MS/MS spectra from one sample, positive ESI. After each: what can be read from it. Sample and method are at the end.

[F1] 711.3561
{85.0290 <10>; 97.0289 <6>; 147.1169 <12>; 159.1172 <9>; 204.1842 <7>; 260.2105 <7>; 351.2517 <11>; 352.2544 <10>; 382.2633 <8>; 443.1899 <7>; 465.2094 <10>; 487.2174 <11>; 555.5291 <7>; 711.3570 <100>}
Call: Tentative composition C34H56NaO14+. This ion alone may not settle the call. (p = 0.61). Retention 266 s.
Peak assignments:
85.0290 C4H5O2+
97.0289 C5H5O2+
147.1169 C11H15+
159.1172 C12H15+
351.2517 C19H36NaO4+
443.1899 C19H32NaO10+
465.2094 C22H34NaO9+
487.2174 C23H35O11+
711.3570 C34H56NaO14+ precursor

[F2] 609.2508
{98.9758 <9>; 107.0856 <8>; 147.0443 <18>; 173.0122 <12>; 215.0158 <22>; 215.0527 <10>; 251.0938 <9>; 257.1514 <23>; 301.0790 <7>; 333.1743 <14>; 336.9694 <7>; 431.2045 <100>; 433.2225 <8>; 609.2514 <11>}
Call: Likely formula C28H42O13 ([M+Na]+, ion C28H42NaO13+). (p = 0.74). Retention 273 s.
Peak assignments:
107.0856 C8H11+
147.0443 C9H7O2+
215.0158 C6H8NaO7+
215.0527 C7H12NaO6+
257.1514 C15H22NaO2+
431.2045 C22H32NaO7+
433.2225 C24H33O7+
609.2514 C28H42NaO13+ precursor

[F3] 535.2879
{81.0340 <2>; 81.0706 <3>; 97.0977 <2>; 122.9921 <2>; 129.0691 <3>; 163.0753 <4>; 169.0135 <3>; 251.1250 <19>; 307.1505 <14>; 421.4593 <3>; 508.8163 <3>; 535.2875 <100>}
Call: Likely formula C27H44O9 ([M+Na]+, ion C27H44NaO9+). (p = 0.84). Retention 283 s.
Peak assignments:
81.0340 C5H5O+
81.0706 C6H9+
122.9921 C2H3O6+
129.0691 C10H9+
163.0753 C10H11O2+
169.0135 C7H5O5+
251.1250 C12H20NaO4+
535.2875 C27H44NaO9+ precursor

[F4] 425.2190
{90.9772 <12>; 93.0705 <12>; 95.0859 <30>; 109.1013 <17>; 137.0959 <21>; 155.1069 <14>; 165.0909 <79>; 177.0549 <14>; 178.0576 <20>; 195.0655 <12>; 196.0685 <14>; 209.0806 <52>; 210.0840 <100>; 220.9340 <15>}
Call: By mass alone: 155.1069 C9H15O2+, 137.0959 C9H13O+, 109.1013 C8H13+, 95.0859 C7H11+, 93.0705 C7H9+. Retention 287 s.

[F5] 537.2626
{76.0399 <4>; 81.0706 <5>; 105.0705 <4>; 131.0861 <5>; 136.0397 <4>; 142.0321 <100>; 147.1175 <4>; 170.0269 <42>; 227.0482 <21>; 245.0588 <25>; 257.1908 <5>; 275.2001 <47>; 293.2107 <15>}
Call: Formula candidates: C27H41N2O7S+, score 0.55. Top candidate: [M+NH4]+ of C27H37NO7S. If C27H41N2O7S+: fragment formulas: 293.2107 C18H29O3+, 275.2001 C18H27O2+, 257.1908 C18H25O+, 245.0588 C9H13N2O4S+, 227.0482 C9H11N2O3S+, 170.0269 C7H8NO2S+, 147.1175 C11H15+, 142.0321 C6H8NOS+, 136.0397 C7H6NO2+, 131.0861 C10H11+, 105.0705 C8H9+, 81.0706 C6H9+, 76.0399 C2H6NO2+. Retention 289 s.

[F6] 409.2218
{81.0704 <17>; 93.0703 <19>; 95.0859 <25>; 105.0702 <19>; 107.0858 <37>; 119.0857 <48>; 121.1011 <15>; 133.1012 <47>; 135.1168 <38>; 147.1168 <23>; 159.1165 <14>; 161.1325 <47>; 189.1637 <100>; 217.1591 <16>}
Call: Likely formula C22H32O7 ([M+H]+, ion C22H33O7+). Class: Prenol lipids. (p = 0.76). Retention 308 s.
Peak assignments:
81.0704 C6H9+
93.0703 C7H9+
95.0859 C7H11+
105.0702 C8H9+
107.0858 C8H11+
119.0857 C9H11+
121.1011 C9H13+
133.1012 C10H13+
135.1168 C10H15+
147.1168 C11H15+
159.1165 C12H15+
161.1325 C12H17+
189.1637 C14H21+
217.1591 C15H21O+

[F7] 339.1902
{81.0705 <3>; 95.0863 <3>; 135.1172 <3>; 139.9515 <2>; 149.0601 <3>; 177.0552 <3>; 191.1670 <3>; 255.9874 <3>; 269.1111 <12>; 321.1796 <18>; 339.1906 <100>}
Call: Mass differences fit H2O to 321.1796. By mass alone: 135.1172 C10H15+, 81.0705 C6H9+. Retention 349 s.

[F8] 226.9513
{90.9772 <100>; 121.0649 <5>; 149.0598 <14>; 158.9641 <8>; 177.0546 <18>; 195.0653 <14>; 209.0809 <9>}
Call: Reads as inorganic or metal-containing ion. (p = 0.80). Retention 376 s.

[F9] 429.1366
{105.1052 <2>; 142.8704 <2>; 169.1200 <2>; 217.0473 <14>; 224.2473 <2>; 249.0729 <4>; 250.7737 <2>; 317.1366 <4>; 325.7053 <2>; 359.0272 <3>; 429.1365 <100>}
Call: Tentative composition C17H26NaO11+. (p = 0.73). Retention 476 s.
Peak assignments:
169.1200 C8H18NaO2+
217.0473 C10H10NaO4+
249.0729 C11H14NaO5+
317.1366 C16H22NaO5+
429.1365 C17H26NaO11+ precursor

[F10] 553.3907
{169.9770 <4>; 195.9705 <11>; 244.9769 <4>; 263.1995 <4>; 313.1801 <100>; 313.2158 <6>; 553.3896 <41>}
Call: Tentatively CCCCCCCCCCCCOC(=O)CCSCCC(=O)OCCCCCCC(O)CCCCC or a related isomer (C30H58O5S, [M+Na]+). This ion alone may not settle the call. (p = 0.62). Retention 713 s.
Peak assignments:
313.1801 C15H30NaO3S+
553.3896 C30H58NaO5S+ precursor

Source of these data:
Sample origin: Stachytarpheta cayennensis
Acquired on: Q Exactive
Material: plant
Method: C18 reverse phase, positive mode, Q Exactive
Extract: methanol-water (4:1)
Latitude and longitude as deposited: 21.64 N, 158.05 W
Data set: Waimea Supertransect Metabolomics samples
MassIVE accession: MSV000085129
